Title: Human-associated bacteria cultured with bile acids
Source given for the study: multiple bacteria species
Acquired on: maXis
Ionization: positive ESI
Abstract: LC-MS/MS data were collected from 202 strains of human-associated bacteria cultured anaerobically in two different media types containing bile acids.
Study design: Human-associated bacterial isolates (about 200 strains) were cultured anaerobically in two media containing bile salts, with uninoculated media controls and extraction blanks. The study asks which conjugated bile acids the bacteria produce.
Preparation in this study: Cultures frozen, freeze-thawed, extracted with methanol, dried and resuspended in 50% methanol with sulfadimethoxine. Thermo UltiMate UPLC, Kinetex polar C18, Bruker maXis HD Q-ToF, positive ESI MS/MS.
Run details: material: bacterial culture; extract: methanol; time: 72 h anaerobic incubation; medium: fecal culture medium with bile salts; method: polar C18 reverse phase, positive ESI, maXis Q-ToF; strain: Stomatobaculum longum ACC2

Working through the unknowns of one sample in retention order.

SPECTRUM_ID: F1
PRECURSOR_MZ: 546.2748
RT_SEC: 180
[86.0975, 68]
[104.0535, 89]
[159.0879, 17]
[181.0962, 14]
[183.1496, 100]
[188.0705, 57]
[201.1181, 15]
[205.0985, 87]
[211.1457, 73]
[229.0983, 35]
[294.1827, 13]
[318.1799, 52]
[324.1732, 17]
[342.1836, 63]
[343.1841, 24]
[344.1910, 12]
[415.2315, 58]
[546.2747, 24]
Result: Ion formula probably C27H40N5O5S+.
Assigned peaks: 546.2747: C27H40N5O5S+ precursor | 294.1827: C15H24N3O3+ | 211.1457: C11H19N2O2+ | 205.0985: C11H13N2O2+ | 201.1181: C8H17N4S+ | 188.0705: C11H10NO2+ | 183.1496: C10H19N2O+ | 181.0962: C7H11N5O+• | 159.0879: C5H11N4O2+ | 104.0535: C4H10NS+ | 86.0975: C5H12N+

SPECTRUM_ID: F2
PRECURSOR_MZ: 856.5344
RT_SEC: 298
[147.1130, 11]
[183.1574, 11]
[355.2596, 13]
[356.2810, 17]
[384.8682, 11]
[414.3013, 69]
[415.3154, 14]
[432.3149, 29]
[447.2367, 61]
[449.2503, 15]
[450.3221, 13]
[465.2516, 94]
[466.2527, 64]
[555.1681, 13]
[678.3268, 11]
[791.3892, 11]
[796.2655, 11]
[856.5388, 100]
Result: By mass alone: 147.1130 C6H15N2O2+. No confident formula. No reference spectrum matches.

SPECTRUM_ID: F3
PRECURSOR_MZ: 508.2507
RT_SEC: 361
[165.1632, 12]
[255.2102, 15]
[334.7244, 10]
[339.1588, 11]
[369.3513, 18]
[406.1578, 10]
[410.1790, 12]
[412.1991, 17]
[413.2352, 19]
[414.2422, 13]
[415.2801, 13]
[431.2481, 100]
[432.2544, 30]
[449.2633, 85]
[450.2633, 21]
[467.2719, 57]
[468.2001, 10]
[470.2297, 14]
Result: By mass alone: 165.1632 C12H21+. No confident formula. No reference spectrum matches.

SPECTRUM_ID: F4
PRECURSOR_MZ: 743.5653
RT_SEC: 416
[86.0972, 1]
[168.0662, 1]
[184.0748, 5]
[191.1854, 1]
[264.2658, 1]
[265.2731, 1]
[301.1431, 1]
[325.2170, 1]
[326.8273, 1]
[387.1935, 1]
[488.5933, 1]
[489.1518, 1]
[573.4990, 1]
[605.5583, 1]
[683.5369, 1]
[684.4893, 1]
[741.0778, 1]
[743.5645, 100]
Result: By mass alone: 168.0662 C8H10NO3+, 86.0972 C5H12N+. No confident formula. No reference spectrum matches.
